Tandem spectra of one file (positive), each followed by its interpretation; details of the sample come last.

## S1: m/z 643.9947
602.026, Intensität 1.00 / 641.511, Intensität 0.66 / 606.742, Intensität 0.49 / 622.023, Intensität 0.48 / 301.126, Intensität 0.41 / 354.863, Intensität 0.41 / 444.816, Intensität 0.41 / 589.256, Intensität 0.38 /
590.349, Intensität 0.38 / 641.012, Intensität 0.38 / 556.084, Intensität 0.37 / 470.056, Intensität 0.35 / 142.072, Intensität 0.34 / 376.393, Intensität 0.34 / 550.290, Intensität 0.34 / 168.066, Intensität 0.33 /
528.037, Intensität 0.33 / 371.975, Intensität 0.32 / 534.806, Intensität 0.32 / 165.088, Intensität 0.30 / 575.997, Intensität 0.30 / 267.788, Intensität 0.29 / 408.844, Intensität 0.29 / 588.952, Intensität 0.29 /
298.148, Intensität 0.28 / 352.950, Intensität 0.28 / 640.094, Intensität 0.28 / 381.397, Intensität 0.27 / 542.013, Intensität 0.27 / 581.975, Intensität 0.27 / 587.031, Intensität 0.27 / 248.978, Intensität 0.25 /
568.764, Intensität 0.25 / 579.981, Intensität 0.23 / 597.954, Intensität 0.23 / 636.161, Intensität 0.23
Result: Mass differences fit C2H6O to 597.954. Small ions: 168.066 C8H10NO3+. Formula: undetermined. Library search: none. Elutes at 2.4 min.

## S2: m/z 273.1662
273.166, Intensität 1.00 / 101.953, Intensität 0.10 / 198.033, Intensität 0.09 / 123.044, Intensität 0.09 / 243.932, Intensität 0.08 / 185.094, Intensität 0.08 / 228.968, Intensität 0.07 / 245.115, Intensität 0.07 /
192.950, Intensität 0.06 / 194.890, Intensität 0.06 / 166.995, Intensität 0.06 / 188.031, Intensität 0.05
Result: Tentative composition C12H26NaO5+. A better scan would help confirm this. Elutes at 3.0 min.

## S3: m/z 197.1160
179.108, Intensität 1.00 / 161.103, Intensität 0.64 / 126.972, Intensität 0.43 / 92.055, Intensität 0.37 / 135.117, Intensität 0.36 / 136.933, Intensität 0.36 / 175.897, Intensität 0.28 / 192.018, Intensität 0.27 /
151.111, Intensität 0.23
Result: Mass differences fit CH2O2 to 151.111. Small ions: 135.117 C10H15+. Formula: undetermined. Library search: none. Elutes at 2.9 min.

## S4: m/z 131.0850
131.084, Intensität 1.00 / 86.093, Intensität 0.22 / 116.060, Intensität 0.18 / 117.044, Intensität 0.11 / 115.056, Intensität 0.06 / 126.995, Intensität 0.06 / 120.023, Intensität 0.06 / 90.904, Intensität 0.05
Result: Tentative composition C10H11+. A better scan would help confirm this. Elutes at 3.2 min.

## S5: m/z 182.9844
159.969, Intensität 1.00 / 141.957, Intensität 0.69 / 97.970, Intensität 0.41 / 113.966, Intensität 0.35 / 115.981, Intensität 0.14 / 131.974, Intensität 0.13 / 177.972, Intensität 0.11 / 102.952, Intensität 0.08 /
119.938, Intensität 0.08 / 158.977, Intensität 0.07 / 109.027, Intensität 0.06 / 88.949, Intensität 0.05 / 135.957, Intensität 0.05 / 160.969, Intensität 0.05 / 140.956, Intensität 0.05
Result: Reads as inorganic or metal-containing ion. Estimated probability 0.80. Elutes at 0.6 min.

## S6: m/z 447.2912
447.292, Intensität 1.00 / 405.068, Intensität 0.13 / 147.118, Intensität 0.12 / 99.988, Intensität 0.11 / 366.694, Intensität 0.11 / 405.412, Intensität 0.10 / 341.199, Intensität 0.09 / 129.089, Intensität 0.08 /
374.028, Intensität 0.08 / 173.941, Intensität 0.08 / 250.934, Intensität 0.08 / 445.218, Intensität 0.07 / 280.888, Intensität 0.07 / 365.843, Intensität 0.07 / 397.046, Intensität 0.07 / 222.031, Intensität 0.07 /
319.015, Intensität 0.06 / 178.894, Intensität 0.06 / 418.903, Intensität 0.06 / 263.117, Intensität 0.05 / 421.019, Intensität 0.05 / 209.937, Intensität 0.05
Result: Tentative composition C21H44NaO8+. Another ion of the same compound would help confirm this. Elutes at 4.1 min.

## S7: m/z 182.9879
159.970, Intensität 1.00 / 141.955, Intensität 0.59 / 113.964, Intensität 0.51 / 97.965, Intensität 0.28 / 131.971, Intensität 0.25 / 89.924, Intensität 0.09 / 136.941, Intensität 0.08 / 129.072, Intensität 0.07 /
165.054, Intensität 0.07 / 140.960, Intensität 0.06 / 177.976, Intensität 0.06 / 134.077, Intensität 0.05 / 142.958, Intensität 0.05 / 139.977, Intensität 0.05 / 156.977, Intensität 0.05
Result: Reads as inorganic or metal-containing ion. Estimated probability 0.80. Elutes at 1.2 min.

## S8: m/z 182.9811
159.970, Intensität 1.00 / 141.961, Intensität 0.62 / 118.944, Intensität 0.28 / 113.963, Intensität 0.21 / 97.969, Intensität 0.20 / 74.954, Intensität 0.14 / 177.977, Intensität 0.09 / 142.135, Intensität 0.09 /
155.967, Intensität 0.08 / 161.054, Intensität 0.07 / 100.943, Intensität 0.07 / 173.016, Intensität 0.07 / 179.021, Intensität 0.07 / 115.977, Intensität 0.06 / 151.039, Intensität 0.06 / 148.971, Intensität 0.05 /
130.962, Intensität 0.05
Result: Reads as inorganic or metal-containing ion. Estimated probability 0.80. Elutes at 0.7 min.

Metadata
Instrument: maXis
Study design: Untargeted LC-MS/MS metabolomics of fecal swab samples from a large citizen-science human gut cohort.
Run type: blank
Study: AmericanGut3K dataset
